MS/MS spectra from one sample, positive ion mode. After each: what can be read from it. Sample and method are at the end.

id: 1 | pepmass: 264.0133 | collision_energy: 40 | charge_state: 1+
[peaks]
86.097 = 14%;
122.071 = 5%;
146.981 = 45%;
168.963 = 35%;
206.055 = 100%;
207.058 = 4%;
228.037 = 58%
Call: Neutral losses: HCl to 228.037. Retention time: 0.5 min.

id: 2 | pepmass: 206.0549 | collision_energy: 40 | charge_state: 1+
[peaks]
86.097 = 25% = C5H12N+;
146.981 = 100% = C2H5NaO4P+ (loss of C3H9N);
206.055 = 56% = C5H14NNaO4P+ (precursor)
Call: [M+Na]+ of C5H14NO4P, probably Phosphocholine, C[N+](C)(C)CCOP(=O)([O-])O. Class: Organic phosphoric acids and derivatives. Confidence 0.89. Retention time: 0.5 min.
Candidates for C5H14NO4P [M+Na]+, with the chance of each: Phosphocholine, C[N+](C)(C)CCOP(=O)([O-])O 89% | other 11%

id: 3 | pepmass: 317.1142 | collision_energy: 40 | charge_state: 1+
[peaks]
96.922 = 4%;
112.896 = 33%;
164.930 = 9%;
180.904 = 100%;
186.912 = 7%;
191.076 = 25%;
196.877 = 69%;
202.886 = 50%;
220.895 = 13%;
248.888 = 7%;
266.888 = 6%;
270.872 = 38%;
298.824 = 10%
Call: Composition C16H22KO4+; not identified further. This ion alone may not settle the call. Some main peaks are unassigned, so the spectrum may be mixed. The spectrum may be mixed. Retention time: 0.4 min.

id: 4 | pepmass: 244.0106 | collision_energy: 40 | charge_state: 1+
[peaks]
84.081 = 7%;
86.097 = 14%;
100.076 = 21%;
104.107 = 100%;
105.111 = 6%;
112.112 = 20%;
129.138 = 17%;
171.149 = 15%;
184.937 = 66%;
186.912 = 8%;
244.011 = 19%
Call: Composition C5H13KNNaO4P+; not identified further. This ion alone may not settle the call. Some main peaks are unassigned, so the spectrum may be mixed. Retention time: 0.5 min.

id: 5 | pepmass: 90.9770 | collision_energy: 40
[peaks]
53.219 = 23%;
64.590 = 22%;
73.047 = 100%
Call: Likely siloxane background ion. This scan alone may not settle the call. Confidence 0.93. Retention time: 0.4 min.

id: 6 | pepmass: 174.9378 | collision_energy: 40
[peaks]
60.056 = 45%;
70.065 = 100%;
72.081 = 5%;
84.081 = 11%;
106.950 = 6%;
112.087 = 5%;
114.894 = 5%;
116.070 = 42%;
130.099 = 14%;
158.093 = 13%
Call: Unassigned. The spectrum may be mixed. Retention time: 0.4 min.

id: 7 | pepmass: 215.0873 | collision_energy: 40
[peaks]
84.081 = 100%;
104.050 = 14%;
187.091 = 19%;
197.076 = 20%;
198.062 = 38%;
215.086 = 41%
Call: Neutral losses: NH3 to 198.062, H2O to 197.076. Retention time: 0.4 min.

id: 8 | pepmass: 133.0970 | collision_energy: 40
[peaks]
70.066 = 100% = C4H8N+ (loss of CH5NO2);
71.069 = 7%;
116.070 = 33% = C5H10NO2+ (loss of NH3)
Call: [M+H]+ of C5H12N2O2; best candidate, uncertain: Ornithine, NCCCC(N)C(=O)O. Class: Carboxylic acids and derivatives. Confidence 0.67. Retention time: 0.4 min.
Candidates for C5H12N2O2 [M+H]+, with the chance of each: Ornithine, NCCCC(N)C(=O)O 67% | other 33%

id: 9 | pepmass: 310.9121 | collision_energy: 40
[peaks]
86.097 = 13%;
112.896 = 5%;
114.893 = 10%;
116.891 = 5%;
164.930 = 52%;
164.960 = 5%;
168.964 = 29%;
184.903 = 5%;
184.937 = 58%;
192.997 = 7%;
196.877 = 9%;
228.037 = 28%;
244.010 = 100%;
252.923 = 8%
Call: Likely inorganic or metal-containing ion. Confidence 0.80. The spectrum may be mixed. Retention time: 0.5 min.

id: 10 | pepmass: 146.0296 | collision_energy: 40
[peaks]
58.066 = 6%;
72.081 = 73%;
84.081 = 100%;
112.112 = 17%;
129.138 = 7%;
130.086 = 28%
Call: Not annotated. The spectrum may be mixed. Retention time: 0.4 min.

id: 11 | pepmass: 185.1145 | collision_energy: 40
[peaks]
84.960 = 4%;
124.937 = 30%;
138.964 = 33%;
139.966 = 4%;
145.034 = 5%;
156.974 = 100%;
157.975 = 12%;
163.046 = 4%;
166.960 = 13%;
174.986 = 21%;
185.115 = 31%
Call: Likely inorganic or metal-containing ion. Confidence 0.80. The spectrum may be mixed. Retention time: 0.4 min.

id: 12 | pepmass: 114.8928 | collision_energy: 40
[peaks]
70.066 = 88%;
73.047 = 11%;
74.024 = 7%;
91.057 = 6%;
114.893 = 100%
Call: Unassigned. Retention time: 0.5 min.

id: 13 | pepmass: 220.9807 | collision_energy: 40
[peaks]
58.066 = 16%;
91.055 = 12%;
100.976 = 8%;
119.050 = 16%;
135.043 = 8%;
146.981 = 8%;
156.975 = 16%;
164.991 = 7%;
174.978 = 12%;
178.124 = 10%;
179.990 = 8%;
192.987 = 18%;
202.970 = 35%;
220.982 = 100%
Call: Neutral losses: H2O to 202.970, CO to 192.987, C2H2O3 to 146.981. Retention time: 0.4 min.

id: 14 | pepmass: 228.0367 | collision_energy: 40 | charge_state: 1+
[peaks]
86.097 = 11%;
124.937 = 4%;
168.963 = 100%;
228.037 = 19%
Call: Likely inorganic or metal-containing ion. Confidence 0.80. Retention time: 0.5 min.

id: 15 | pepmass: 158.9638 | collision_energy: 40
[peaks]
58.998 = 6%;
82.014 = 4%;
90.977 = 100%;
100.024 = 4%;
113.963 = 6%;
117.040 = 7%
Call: Likely inorganic or metal-containing ion. This scan alone may not settle the call. Confidence 0.78. Retention time: 0.4 min.

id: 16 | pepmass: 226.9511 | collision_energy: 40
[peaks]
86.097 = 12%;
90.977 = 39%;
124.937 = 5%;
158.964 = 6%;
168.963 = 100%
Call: Likely inorganic or metal-containing ion. Confidence 0.80. Retention time: 0.4 min.

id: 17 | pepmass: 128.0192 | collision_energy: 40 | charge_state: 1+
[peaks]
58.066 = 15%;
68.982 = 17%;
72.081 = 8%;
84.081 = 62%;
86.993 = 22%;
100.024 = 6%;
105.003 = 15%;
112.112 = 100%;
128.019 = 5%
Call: No confident match or formula. Retention time: 0.4 min.

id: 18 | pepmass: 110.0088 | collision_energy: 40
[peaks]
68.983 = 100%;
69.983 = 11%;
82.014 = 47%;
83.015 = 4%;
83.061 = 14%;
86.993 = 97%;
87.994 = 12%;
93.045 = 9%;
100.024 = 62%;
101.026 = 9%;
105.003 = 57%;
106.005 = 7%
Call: Likely magnesium adduct ion: MgC3H4NO2+. Confidence 0.80. Retention time: 0.4 min.

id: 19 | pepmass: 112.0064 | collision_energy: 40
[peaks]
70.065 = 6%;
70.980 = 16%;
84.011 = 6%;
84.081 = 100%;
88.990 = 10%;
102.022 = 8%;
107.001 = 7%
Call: No annotation. The spectrum may be mixed. Retention time: 0.4 min.

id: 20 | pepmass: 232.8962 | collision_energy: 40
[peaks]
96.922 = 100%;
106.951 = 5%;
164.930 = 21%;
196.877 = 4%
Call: Likely inorganic or metal-containing ion. Confidence 0.80. Retention time: 0.5 min.

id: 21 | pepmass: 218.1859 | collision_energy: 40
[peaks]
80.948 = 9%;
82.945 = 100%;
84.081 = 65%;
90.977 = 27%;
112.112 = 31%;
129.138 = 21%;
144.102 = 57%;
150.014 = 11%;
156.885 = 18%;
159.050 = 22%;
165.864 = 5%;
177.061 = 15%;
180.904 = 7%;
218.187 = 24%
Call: Tentative composition C10H24N3O2+. This scan alone may not settle the call. The spectrum may be mixed. Retention time: 0.4 min.

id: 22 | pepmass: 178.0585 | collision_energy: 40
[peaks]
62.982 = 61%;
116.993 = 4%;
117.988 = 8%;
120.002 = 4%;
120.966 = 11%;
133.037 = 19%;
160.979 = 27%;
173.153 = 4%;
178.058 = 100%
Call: Composition C6H9N3NaO2+; not identified further. Retention time: 0.5 min.

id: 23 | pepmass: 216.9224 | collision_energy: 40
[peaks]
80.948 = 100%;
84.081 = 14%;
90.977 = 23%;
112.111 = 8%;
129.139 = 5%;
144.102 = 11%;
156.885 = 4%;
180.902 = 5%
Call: Likely salt cluster ion: C2O2ClF3Na3+. Confidence 0.97. Retention time: 0.4 min.

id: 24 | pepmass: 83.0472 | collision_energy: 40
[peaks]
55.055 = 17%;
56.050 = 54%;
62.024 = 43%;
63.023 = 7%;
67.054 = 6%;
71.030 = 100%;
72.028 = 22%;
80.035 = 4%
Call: Unknown. The spectrum may be mixed. Retention time: 0.4 min.

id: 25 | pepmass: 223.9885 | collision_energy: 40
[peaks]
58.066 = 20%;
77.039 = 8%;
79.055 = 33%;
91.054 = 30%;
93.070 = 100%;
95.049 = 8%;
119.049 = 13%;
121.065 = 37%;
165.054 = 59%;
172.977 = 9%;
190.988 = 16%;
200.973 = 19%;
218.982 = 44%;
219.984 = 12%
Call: Unknown. The spectrum may be mixed. Retention time: 0.4 min.

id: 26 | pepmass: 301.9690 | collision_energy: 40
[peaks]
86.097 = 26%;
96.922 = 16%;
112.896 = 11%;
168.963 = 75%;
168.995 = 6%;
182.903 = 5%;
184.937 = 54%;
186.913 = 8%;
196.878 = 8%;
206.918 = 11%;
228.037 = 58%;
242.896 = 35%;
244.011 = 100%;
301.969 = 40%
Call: Neutral losses: C3H9N to 242.896. Small ions: 86.097 C5H12N+. Retention time: 0.5 min.

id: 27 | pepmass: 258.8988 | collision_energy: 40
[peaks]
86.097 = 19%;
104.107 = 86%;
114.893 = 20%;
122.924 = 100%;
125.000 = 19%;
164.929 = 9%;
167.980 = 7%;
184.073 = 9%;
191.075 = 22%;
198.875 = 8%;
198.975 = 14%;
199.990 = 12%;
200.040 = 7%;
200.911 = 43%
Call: No annotation. Retention time: 0.4 min.

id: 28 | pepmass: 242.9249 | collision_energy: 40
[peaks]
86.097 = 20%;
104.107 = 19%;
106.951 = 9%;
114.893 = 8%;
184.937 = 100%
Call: Likely inorganic or metal-containing ion. Confidence 0.80. Retention time: 0.5 min.

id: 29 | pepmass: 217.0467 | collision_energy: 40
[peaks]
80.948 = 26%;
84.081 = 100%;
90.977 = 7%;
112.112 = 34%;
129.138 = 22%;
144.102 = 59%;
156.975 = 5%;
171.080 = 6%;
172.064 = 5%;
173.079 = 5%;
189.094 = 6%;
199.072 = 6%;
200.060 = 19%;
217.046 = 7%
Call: No confident match or formula. Retention time: 0.4 min.

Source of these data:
Source: Homo sapiens
MS platform: Thermo Orbitrap Exploris 120
Sample metadata: method: positive ion mode, C18; material: whole blood; chromatography: Reversed phase; ACQUITY UPLC BEH C18 (100 x 2.1mm,1.7um)
Dataset: Metabolomics characterization of blood samples from patients with maple syrup urine disease (MSUD) in comparison to healthy controls
